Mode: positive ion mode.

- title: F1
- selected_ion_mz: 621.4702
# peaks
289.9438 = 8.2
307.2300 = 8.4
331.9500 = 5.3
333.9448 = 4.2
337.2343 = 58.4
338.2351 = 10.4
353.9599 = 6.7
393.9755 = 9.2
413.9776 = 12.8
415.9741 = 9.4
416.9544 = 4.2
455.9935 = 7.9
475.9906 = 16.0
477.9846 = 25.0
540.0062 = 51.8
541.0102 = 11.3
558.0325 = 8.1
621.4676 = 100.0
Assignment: Ion formula probably C35H66NaO7+. This scan alone may not settle the call. RT = 503 s

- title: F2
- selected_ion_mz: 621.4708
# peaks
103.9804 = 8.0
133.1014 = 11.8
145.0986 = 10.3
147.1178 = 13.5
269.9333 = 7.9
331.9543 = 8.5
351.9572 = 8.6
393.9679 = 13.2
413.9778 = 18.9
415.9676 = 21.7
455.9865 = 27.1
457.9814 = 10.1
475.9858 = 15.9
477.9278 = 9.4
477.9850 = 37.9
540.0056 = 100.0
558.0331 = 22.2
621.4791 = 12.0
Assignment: Ion formula probably C35H66NaO7+. This scan alone may not settle the call. Much of the strong signal is not assigned to this ion. RT = 511 s

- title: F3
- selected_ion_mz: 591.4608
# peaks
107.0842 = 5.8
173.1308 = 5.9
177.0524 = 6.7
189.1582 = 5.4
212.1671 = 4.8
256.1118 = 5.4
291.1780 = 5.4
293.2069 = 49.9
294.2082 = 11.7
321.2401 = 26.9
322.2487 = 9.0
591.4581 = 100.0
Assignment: Ion formula probably C34H64NaO6+. This scan alone may not settle the call. RT = 512 s

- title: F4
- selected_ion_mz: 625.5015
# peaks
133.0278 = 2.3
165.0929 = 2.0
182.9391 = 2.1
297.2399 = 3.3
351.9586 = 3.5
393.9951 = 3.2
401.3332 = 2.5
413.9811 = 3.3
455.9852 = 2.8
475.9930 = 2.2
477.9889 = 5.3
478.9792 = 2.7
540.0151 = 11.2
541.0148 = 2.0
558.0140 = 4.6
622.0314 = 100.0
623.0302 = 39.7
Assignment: Ion formula probably C37H69O7+. This ion alone may not settle the call. Much of the strong signal is not assigned to this ion. RT = 526 s

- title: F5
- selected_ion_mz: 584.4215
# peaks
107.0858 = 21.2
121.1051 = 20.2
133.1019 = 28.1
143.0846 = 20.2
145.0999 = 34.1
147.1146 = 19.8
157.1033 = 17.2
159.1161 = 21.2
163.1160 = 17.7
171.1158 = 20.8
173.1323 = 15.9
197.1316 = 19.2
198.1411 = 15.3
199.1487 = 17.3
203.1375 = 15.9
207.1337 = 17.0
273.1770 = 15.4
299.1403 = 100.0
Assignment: Low-mass fragments fit 173.1323 C13H17+, 133.1019 C10H13+, 107.0858 C8H11+. RT = 544 s

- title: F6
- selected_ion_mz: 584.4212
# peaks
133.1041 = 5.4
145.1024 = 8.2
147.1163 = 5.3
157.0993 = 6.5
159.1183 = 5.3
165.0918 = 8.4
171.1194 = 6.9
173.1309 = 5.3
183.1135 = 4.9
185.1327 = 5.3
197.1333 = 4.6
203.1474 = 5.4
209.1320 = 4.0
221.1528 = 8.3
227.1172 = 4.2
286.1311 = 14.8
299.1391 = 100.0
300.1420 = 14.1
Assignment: Low-mass fragments fit 165.0918 C10H13O2+, 147.1163 C11H15+. RT = 556 s

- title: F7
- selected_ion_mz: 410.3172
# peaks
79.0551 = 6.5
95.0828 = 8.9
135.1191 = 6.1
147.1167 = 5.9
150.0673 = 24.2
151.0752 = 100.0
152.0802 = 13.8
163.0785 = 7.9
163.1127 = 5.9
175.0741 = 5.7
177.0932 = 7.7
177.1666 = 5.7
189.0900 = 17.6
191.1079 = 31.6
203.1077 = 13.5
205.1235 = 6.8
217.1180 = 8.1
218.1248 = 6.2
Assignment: Low-mass fragments fit 147.1167 C11H15+. RT = 575 s

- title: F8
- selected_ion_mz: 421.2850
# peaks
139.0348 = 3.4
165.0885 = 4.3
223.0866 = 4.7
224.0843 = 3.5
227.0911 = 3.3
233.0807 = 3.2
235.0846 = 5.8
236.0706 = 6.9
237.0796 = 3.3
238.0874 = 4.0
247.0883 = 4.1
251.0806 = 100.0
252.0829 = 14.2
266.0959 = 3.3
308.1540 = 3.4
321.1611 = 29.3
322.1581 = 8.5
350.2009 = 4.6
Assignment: Ion formula probably C27H37N2O2+. This scan alone may not settle the call. RT = 598 s.
Possible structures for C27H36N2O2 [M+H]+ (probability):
  1-(2-ethylhexylamino)-4-(pentylamino)anthracene-9,10-dione, CCCCCNc1ccc(NCC(CC)CCCC)c2c1C(=O)c1ccccc1C2=O (0.08)
  CCCCCCCCNc1ccc(NCCCCC)c2c1C(=O)c1ccccc1C2=O (in silico) (0.06)
  none of these (0.86)
Peak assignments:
  m/z 223.0866 C14H11N2O+
  m/z 236.0706 C15H10NO2+
  m/z 238.0874 C15H12NO2+
  m/z 251.0806 C15H11N2O2+
  m/z 321.1611 C20H21N2O2+

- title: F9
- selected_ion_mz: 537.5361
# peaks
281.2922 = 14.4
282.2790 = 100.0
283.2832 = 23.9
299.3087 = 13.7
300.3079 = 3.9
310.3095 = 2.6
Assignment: C34H69N2O2+; most likely C34H68N2O2 as [M+H]+. No structure assigned. This scan alone may not settle the call. RT = 610 s.
Possible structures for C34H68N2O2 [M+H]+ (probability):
  N-[2-(hexadecanoylamino)ethyl]hexadecanamide, CCCCCCCCCCCCCCCC(=O)NCCNC(=O)CCCCCCCCCCCCCCC (0.41)
  none of these (0.59)
Peak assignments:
  m/z 282.2790 C18H36NO+

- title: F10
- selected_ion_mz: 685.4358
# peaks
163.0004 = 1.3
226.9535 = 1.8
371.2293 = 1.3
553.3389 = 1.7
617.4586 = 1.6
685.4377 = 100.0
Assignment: Ion formula probably C42H63NaO4P+. This ion alone may not settle the call. RT = 702 s

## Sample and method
Sample origin: Mus musculus
Mass spectrometer: maXis
Study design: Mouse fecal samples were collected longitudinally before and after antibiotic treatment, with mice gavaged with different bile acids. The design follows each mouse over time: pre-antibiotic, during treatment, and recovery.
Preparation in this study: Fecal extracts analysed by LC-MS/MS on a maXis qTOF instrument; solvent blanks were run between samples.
Time: 24 hours
Treatment: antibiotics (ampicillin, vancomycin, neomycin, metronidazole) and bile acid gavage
Method: maXis qTOF, LC-MS/MS
Material: feces
Data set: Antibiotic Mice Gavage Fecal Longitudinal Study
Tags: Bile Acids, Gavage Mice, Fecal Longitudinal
